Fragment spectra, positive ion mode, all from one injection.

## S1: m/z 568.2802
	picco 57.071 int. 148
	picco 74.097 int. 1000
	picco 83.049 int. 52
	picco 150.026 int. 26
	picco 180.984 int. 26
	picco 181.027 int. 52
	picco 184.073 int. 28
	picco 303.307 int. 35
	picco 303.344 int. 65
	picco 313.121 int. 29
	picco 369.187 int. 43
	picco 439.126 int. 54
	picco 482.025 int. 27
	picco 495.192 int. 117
Fragments with one fitting formula: 83.049 C5H7O+, 74.097 C4H12N+. Eluted at 9.4 min.

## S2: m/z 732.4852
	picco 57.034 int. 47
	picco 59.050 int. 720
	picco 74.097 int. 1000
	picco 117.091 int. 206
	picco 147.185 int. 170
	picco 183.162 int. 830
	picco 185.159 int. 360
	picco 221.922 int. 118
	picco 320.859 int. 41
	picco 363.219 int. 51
Fragments with one fitting formula: 117.091 C6H13O2+, 74.097 C4H12N+. Eluted at 9.3 min.

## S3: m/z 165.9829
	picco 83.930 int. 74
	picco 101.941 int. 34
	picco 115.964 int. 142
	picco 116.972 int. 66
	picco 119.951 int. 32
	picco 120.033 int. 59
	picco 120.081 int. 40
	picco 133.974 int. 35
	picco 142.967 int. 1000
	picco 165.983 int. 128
Reads as inorganic or metal-containing ion. Eluted at 9.3 min.

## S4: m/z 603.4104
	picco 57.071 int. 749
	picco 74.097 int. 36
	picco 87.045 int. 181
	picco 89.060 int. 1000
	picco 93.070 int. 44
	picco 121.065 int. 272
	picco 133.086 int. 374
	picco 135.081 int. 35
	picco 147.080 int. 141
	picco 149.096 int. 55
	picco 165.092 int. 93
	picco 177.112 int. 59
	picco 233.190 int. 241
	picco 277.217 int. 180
Tentatively Igepal CA, CC(C)(C)CC(C)(C)c1ccc(OCCOCCOCCOCCOCCOCCOCCOCCOCCO)cc1 (C32H58O10, [M+H]+). Likely class: Benzene and substituted derivatives. Eluted at 10.0 min.
Chance of each structure for C32H58O10 [M+H]+: Igepal CA, CC(C)(C)CC(C)(C)c1ccc(OCCOCCOCCOCCOCCOCCOCCOCCOCCO)cc1 0.58; other 0.42
Fragment ions: 57.071: C4H9+; 87.045: C4H7O2+; 89.060: C4H9O2+; 93.070: C7H9+; 121.065: C8H9O+; 133.086: C6H13O3+; 147.080: C10H11O+; 149.096: C10H13O+; 165.092: C10H13O2+; 177.112: C8H17O4+; 233.190: C16H25O+; 277.217: C18H29O2+

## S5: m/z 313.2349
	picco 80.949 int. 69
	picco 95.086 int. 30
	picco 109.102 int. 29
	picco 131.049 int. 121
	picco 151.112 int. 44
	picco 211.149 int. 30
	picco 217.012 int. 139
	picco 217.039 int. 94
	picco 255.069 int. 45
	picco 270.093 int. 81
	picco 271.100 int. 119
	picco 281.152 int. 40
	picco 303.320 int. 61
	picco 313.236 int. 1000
The ion is C16H34NaO4+. This ion alone may not settle the call. Eluted at 9.9 min.

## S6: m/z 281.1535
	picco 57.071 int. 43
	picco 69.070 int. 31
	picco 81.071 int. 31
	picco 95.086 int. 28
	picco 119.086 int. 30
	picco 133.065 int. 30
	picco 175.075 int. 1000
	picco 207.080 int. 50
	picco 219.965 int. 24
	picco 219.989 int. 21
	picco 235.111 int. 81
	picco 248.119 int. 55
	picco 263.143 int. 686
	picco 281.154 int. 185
C19H21O2+; most likely C19H20O2 as [M+H]+. No structure assigned. Eluted at 10.0 min.
Fragment ions: 57.071: C4H9+; 175.075: C11H11O2+; 207.080: C15H11O+ (loss of C4H10O); 235.111: C17H15O+ (loss of C2H6O); 263.143: C19H19O+ (loss of H2O); 281.154: C19H21O2+ (precursor)

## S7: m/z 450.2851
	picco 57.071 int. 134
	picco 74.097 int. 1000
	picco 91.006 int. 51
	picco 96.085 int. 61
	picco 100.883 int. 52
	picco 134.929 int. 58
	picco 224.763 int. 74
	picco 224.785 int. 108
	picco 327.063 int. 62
Best ion formula, uncertain: C25H40NO6+. This scan alone may not settle the call. Eluted at 9.2 min.
Fragment ions: 57.071: C4H9+; 74.097: C4H12N+

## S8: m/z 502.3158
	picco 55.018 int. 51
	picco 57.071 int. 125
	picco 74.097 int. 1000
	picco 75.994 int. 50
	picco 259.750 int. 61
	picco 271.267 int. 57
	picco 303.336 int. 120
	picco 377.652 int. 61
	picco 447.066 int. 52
Candidate ion formulas, none certain: C29H44NO6+, score 0.22. Fragments with one fitting formula: 74.097 C4H12N+, 55.018 C3H3O+. Eluted at 9.7 min.

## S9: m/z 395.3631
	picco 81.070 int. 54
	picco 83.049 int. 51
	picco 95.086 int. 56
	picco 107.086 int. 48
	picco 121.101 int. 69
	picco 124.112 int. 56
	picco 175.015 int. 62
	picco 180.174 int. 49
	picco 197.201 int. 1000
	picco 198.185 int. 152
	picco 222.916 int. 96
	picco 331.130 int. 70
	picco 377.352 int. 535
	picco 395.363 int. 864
Best ion formula, uncertain: C24H47N2O2+. Eluted at 9.7 min.
Chance of each structure for C24H46N2O2 [M+H]+: 1,14-diazacyclohexacosane-2,15-dione, O=C1CCCCCCCCCCCNC(=O)CCCCCCCCCCCN1 0.35; other 0.65
Fragment ions: 81.070: C6H9+; 83.049: C5H7O+; 95.086: C7H11+; 107.086: C8H11+; 121.101: C9H13+; 124.112: C8H14N+; 180.174: C12H22N+; 197.201: C12H25N2+; 395.363: C24H47N2O2+ (precursor)

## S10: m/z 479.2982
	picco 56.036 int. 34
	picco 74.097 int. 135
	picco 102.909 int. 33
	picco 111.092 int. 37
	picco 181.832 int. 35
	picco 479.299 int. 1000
Fragments with one fitting formula: 111.092 C6H11N2+, 74.097 C4H12N+. Eluted at 9.9 min.

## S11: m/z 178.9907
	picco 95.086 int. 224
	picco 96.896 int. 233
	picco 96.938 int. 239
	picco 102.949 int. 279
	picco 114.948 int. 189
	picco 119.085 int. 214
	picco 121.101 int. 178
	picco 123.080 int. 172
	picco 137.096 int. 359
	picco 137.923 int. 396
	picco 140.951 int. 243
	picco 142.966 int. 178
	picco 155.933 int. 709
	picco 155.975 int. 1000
Reads as inorganic or metal-containing ion. Eluted at 9.5 min.

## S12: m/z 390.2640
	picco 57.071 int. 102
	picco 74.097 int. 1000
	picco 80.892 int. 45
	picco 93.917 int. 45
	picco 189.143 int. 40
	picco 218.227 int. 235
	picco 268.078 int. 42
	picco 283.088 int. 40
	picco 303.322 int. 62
Best ion formula, uncertain: C23H36NO4+. This scan alone may not settle the call. Eluted at 9.4 min.
Fragment ions: 57.071: C4H9+; 74.097: C4H12N+

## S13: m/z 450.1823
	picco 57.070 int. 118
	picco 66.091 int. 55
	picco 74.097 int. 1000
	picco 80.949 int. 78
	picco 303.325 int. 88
Fragments with one fitting formula: 74.097 C4H12N+, 57.070 C4H9+. Eluted at 10.0 min.

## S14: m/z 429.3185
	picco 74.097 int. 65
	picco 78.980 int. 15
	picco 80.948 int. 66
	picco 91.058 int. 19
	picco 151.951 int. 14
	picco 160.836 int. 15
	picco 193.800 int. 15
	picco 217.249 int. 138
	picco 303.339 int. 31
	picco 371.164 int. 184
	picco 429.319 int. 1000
Best ion formula, uncertain: C22H46NaO6+. This ion alone may not settle the call. Eluted at 10.6 min.

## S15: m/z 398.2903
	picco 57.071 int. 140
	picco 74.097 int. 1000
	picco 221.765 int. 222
Best ion formula, uncertain: C22H40NO5+. Eluted at 9.7 min.
Fragment ions: 57.071: C4H9+; 74.097: C4H12N+

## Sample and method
Source given for the study: environmental samples
Acquired on: Q Exactive
Material: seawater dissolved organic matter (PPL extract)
Setting: shipboard incubation experiment
Method: LC-MS/MS positive mode, Q Exactive
Title: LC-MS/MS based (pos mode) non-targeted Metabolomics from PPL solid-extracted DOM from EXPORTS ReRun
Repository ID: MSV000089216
